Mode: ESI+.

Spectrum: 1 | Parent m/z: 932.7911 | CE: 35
(95.0856 0.232) (C7H11+)|(107.0857 0.106) (C8H11+)|(109.1011 0.137) (C8H13+)
(121.1012 0.204) (C9H13+)|(123.1169 0.091) (C9H15+)|(135.1169 0.156) (C10H15+)
(147.1169 0.079) (C11H15+)|(149.1327 0.096) (C11H17+)|(161.1326 0.083) (C12H17+)
(163.1487 0.107) (C12H19+)|(261.2216 0.159) (C18H29O+)|(265.2531 0.125) (C18H33O+)
(277.2168 0.260) (C18H29O2+)|(339.2900 0.158) (C21H39O3+)|(533.4193 0.078) (C33H57O5+)
(599.5051 0.389) (C39H67O4+)|(601.5220 0.182) (C39H69O4+)|(603.5359 0.812) (C39H71O4+)
(615.4996 1.000) (C39H67O5+)|(617.5137 0.136) (C39H69O5+)|(633.5084 0.091) (C39H69O6+)
(881.7633 0.169)
ID: Ion C57H106NO8+, likely [M+NH4]+ of C57H102O8; structure open. Likely class: Glycerolipids. Estimated probability 0.94. RT = 12.9 min

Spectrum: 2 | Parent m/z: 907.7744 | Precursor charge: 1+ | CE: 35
(95.0855 0.019) (C7H11+)|(100.8621 0.014)|(100.8664 0.021)
(109.1013 0.012) (C8H13+)|(121.1012 0.009) (C9H13+)|(123.1168 0.008) (C9H15+)
(135.1170 0.009) (C10H15+)|(265.2532 0.008) (C18H33O+)|(574.4922 0.007)
(576.5121 0.009) (C37H68O4+•)|(577.5206 0.014) (C37H69O4+)|(578.5239 0.014)
(590.4881 0.015)|(603.5358 0.059) (C39H71O4+)|(605.5425 0.009)
(606.5468 0.016)|(607.5482 0.009)|(608.5533 0.008)
(615.4968 0.009)|(616.5031 0.010)|(625.5182 0.062)
(907.7745 1.000) (precursor)
ID: Ion C57H104NaO6+, likely [M+Na]+ of C57H104O6; structure open. Likely class: Glycerolipids. Estimated probability 0.76. RT = 12.9 min

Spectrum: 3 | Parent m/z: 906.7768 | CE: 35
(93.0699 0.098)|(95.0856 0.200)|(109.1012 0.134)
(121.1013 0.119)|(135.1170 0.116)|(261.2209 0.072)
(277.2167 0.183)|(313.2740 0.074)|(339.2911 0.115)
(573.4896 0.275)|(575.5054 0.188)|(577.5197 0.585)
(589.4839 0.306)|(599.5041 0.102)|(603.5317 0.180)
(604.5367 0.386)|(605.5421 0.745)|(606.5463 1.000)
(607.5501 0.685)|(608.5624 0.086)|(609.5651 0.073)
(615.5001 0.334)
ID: Low-mass fragments fit 135.1170 C10H15+, 121.1013 C9H13+, 109.1012 C8H13+, 95.0856 C7H11+, 93.0699 C7H9+. No confident formula. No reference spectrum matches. The spectrum may be mixed. RT = 13.0 min

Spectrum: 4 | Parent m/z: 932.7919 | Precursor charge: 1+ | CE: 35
(95.0855 0.309) (C7H11+)|(105.0699 0.100) (C8H9+)|(107.0855 0.128) (C8H11+)
(109.1012 0.155) (C8H13+)|(121.1012 0.162) (C9H13+)|(135.1168 0.146) (C10H15+)
(147.1169 0.091) (C11H15+)|(149.1324 0.110) (C11H17+)|(161.1326 0.086) (C12H17+)
(261.2216 0.178) (C18H29O+)|(265.2533 0.124) (C18H33O+)|(277.2166 0.283) (C18H29O2+)
(339.2906 0.145) (C21H39O3+)|(493.3913 0.093)|(533.4212 0.099) (C33H57O5+)
(599.5049 0.453) (C39H67O4+)|(601.5203 0.305) (C39H69O4+)|(603.5359 0.892) (C39H71O4+)
(615.4995 1.000) (C39H67O5+)|(617.5143 0.136) (C39H69O5+)|(633.5071 0.093) (C39H69O6+)
(881.7615 0.156)
ID: Ion C57H106NO8+, likely [M+NH4]+ of C57H102O8; structure open. Likely class: Glycerolipids. Estimated probability 0.96. RT = 13.0 min

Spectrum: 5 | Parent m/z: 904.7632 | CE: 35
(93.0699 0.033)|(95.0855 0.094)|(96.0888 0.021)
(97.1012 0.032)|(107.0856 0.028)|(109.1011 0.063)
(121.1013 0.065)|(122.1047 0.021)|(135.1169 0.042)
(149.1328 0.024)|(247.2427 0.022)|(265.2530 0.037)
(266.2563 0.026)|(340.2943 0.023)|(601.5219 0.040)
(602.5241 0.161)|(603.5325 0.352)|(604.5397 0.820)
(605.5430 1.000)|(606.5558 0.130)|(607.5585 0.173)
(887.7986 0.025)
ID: Ion formula probably C55H102NO8+. This scan alone may not settle the call. RT = 13.0 min

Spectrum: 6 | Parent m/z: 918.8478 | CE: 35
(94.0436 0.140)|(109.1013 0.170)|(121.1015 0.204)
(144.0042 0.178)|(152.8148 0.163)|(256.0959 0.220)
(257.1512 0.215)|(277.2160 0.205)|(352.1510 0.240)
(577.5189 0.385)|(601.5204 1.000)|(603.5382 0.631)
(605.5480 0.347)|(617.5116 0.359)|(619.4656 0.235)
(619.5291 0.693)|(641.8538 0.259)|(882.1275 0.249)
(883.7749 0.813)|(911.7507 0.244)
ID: Ion formula probably C58H112NO6+. RT = 13.0 min

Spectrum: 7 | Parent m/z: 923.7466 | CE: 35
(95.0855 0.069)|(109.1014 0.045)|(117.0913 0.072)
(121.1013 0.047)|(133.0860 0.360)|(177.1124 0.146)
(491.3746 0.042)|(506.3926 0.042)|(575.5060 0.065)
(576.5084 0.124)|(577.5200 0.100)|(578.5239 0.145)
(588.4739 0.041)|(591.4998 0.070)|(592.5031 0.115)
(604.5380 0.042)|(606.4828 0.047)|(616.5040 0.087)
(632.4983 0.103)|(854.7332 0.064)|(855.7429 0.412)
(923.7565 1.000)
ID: Low-mass fragments fit 121.1013 C9H13+, 117.0913 C6H13O2+, 109.1014 C8H13+, 95.0855 C7H11+. No confident formula. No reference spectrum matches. The spectrum may be mixed. RT = 13.0 min

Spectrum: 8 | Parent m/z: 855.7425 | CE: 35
(95.0855 0.066) (C7H11+)|(97.1013 0.018) (C7H13+)|(109.1013 0.031) (C8H13+)
(135.1170 0.019) (C10H15+)|(261.2225 0.019) (C18H29O+)|(313.2747 0.024) (C19H37O3+)
(523.4738 0.040) (C33H63O4+)|(524.4777 0.059)|(525.4696 0.021)
(547.4736 0.018) (C35H63O4+)|(548.4780 0.033)|(551.5052 0.023) (C35H67O4+)
(552.5095 0.017)|(564.4722 0.032)|(573.4884 0.035) (C37H65O4+)
(576.5093 0.022) (C37H68O4+•)|(577.5217 0.060) (C37H69O4+)|(578.5256 0.020)
(599.5052 0.114) (C39H67O4+)|(767.5831 0.029)|(837.7364 0.020) (C55H97O5+ (H2O lost))
(855.7442 1.000) (precursor)
ID: Ion formula probably C55H99O6+. RT = 13.0 min

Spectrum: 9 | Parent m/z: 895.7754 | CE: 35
(95.0855 0.036) (C7H11+)|(109.1011 0.029) (C8H13+)|(121.1012 0.023) (C9H13+)
(135.1172 0.014) (C10H15+)|(319.2252 0.021) (C18H32NaO3+)|(339.2888 0.015) (C21H39O3+)
(493.3910 0.019) (C30H53O5+)|(494.3948 0.027)|(549.4898 0.014) (C35H65O4+)
(550.4929 0.013)|(578.5234 0.016)|(579.5319 0.015) (C35H72NaO4+)
(591.5363 0.027) (C38H71O4+)|(598.4938 0.016) (C37H67NaO4+•)|(599.4990 0.014) (C37H68NaO4+)
(603.5325 0.027) (C37H72NaO4+)|(604.5396 0.019)|(613.4807 0.047) (C37H66NaO5+)
(615.4969 0.018)|(625.5157 0.023) (C39H70NaO4+)|(639.4976 0.055) (C39H68NaO5+)
(895.7634 1.000) (precursor)
ID: Ion C56H104NaO6+, likely [M+Na]+ of C56H104O6; structure open. Likely class: Glycerolipids. This scan alone may not settle the call. Estimated probability 0.91. RT = 13.0 min

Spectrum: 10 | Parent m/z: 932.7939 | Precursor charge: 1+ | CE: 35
(95.0856 0.316) (C7H11+)|(97.1013 0.121) (C7H13+)|(109.1013 0.193) (C8H13+)
(119.0857 0.115) (C9H11+)|(121.1013 0.178) (C9H13+)|(135.1172 0.160) (C10H15+)
(149.1329 0.114) (C11H17+)|(261.2224 0.121) (C18H29O+)|(277.2169 0.269) (C18H29O2+)
(278.2205 0.145)|(599.5054 0.154) (C39H67O4+)|(600.5084 0.420)
(601.5195 0.144) (C39H69O4+)|(602.5245 0.349)|(603.5355 0.393) (C39H71O4+)
(604.5399 0.949)|(615.4991 0.565) (C39H67O5+)|(616.5032 1.000)
(618.5180 0.203)|(880.7432 0.134) (C56H98NO6+ (CH8O2 lost))|(882.7617 0.226)
(898.7624 0.120) (C57H102O7+•)
ID: Composition C57H106NO8+; not identified further. Likely class: Glycerolipids. Estimated probability 0.94. RT = 13.0 min

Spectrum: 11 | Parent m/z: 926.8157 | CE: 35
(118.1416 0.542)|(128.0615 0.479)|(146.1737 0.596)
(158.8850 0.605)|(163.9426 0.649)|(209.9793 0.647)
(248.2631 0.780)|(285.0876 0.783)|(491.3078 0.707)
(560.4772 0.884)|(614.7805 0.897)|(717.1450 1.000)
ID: Ion formula probably C59H108NO6+. This scan alone may not settle the call. RT = 13.0 min

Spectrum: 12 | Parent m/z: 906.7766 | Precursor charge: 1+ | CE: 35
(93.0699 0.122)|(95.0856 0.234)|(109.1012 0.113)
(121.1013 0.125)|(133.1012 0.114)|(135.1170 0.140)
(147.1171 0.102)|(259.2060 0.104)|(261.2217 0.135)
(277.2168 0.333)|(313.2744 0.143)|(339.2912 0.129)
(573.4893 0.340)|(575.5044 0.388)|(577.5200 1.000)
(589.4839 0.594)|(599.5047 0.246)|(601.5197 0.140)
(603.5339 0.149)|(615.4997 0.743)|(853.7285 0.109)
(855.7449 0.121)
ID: Low-mass fragments fit 147.1171 C11H15+, 135.1170 C10H15+, 121.1013 C9H13+, 109.1012 C8H13+, 95.0856 C7H11+, 93.0699 C7H9+. No confident formula. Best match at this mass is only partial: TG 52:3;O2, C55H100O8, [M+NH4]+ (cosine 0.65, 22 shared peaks). The spectrum may be mixed. RT = 13.0 min

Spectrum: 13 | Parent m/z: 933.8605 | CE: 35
(95.0856 0.372) (C7H11+)|(107.0855 0.139) (C8H11+)|(109.1012 0.231) (C8H13+)
(121.1012 0.240) (C9H13+)|(123.1170 0.105) (C9H15+)|(135.1168 0.184) (C10H15+)
(261.2214 0.147) (C18H29O+)|(265.2527 0.138) (C18H33O+)|(277.2169 0.217) (C18H29O2+)
(278.2208 0.172)|(599.5056 0.336)|(600.5083 0.302)
(601.5236 0.251)|(602.5230 0.128)|(603.5367 0.382) (C39H71O4+)
(604.5401 0.932)|(615.5007 0.454)|(616.5045 1.000)
(618.5192 0.144)|(651.5372 0.135)|(880.7513 0.156)
(882.7649 0.295)
ID: Composition C58H113N2O6+; not identified further. Another ion of the same compound would help confirm this. Estimated probability 0.91. The spectrum may be mixed. RT = 13.0 min

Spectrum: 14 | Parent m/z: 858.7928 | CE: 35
(95.0854 0.083) (C7H11+)|(97.1011 0.050) (C7H13+)|(107.0856 0.038)
(109.1012 0.053) (C8H13+)|(117.0910 0.047) (C6H13O2+)|(123.1170 0.037)
(133.0859 0.296)|(133.1012 0.038)|(134.0896 0.037)
(135.1169 0.047) (C10H15+)|(175.0969 0.036)|(177.1122 0.187)
(221.1389 0.081)|(240.2691 0.043) (C16H34N+)|(341.3415 0.045) (C22H45O2+)
(547.4698 0.040)|(559.4352 0.055)|(561.4892 0.042) (C36H65O4+)
(573.4893 0.106) (C37H65O4+)|(575.5047 0.370) (C37H67O4+)|(587.4682 0.037)
(601.5204 1.000) (C39H69O4+)
ID: Ion formula probably C55H104NO5+. RT = 13.0 min

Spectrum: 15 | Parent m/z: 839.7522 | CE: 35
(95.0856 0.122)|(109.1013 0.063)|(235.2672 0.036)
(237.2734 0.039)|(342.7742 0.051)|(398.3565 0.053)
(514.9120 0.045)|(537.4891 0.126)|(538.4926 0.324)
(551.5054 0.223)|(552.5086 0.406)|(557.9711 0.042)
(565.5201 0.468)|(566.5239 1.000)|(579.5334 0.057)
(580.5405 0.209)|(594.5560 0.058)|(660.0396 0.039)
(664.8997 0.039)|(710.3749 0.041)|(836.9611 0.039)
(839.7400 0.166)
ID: Low-mass fragments fit 109.1013 C8H13+, 95.0856 C7H11+. No confident formula. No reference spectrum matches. RT = 13.0 min

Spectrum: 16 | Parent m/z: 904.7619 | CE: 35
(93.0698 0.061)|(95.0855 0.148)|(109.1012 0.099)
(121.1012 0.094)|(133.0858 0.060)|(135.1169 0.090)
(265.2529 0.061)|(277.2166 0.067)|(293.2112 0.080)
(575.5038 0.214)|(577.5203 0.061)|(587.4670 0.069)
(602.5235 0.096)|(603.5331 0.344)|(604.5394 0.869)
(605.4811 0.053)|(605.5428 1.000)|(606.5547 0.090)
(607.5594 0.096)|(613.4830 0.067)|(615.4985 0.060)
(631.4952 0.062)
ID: Ion formula probably C55H102NO8+. The spectrum may be mixed. RT = 13.0 min

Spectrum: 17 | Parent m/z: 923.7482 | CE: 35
(95.0854 0.084) (C7H11+)|(109.1015 0.080) (C8H13+)|(117.0911 0.207) (C6H13O2+)
(133.0860 1.000)|(135.1232 0.088)|(142.8149 0.102)
(144.0475 0.097)|(172.9145 0.110)|(177.1123 0.399)
(256.8370 0.115)|(261.2179 0.150)|(333.2395 0.147)
(448.1069 0.156)|(576.5121 0.207) (C37H68O4+•)|(578.5217 0.234) (C39H71K+•)
(668.9976 0.138)|(791.1730 0.141)|(792.5869 0.141)
(855.7462 0.171) (C55H99O6+ (C2H5K lost))
ID: Ion formula probably C57H104KO6+. Estimated probability 0.58. The spectrum may be mixed. RT = 13.1 min

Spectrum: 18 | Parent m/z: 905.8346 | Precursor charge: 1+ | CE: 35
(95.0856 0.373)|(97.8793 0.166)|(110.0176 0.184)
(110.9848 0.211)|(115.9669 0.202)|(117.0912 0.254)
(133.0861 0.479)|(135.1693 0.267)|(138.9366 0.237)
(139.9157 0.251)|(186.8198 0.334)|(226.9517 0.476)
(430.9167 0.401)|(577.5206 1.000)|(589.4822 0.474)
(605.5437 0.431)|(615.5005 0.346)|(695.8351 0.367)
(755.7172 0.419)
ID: Low-mass fragments fit 117.0912 C6H13O2+, 95.0856 C7H11+. No confident formula. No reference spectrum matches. The spectrum may be mixed. RT = 13.1 min

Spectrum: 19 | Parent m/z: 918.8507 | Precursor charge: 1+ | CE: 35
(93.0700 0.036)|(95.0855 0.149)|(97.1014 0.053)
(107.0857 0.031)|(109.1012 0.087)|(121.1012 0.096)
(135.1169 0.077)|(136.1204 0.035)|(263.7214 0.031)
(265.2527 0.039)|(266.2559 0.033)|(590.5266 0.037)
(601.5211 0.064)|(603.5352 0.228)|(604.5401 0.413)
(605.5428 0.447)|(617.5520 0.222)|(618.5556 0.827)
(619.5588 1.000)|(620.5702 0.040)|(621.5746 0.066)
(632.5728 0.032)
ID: Composition C58H112NO6+; not identified further. RT = 13.1 min

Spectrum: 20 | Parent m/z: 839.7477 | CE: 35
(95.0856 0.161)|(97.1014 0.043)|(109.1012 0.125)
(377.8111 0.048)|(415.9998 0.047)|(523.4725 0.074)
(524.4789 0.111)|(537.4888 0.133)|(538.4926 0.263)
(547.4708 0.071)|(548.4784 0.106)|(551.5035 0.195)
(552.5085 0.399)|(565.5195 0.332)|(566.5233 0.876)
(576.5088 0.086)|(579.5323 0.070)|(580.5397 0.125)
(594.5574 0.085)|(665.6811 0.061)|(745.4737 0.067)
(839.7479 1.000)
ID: Ion formula probably C53H100NaO5+. Another ion of the same compound would help confirm this. The spectrum may be mixed. RT = 13.1 min

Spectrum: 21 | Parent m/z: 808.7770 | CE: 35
(95.0856 0.119) (C7H11+)|(97.1012 0.180) (C7H13+)|(109.1014 0.087) (C8H13+)
(125.0961 0.086) (C8H13O+)|(135.1167 0.063) (C10H15+)|(189.1127 0.097) (C9H17O4+)
(227.1282 0.443) (C12H19O4+)|(265.2539 0.060) (C18H33O+)|(339.2908 0.068) (C21H39O3+)
(491.3745 0.173)|(509.3854 1.000)|(509.4946 0.291) (C33H65O3+)
(523.4736 0.182) (C33H63O4+)|(535.4021 0.091)|(535.4727 0.066)
(535.5099 0.687) (C35H67O3+)|(537.5261 0.207) (C35H69O3+)|(549.4890 0.317)
(563.5416 0.832) (C37H71O3+)|(577.5181 0.078)|(603.5361 0.446)
(773.6317 0.389)
ID: Ion formula probably C51H102NO5+. Estimated probability 0.85. RT = 13.1 min

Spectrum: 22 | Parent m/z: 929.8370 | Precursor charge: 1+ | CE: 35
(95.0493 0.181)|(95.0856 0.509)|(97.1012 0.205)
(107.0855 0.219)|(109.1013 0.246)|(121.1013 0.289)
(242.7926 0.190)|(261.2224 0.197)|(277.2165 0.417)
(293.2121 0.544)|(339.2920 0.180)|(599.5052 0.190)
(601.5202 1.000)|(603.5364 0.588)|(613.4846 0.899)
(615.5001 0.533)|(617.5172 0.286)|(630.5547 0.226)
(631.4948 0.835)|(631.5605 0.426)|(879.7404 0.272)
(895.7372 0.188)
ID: Ion formula probably C59H110NO6+. RT = 13.1 min

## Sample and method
Organism or sample type: Homo sapiens
MS platform: Obitrap ID-X Tribrid
This injection: material: tibial bone; time: 2-10 days (fresh, pre-placement); clinical group: deceased body donor; method: reversed-phase C18, positive ESI, lipidomics; decomposition stage: Fresh
Dataset: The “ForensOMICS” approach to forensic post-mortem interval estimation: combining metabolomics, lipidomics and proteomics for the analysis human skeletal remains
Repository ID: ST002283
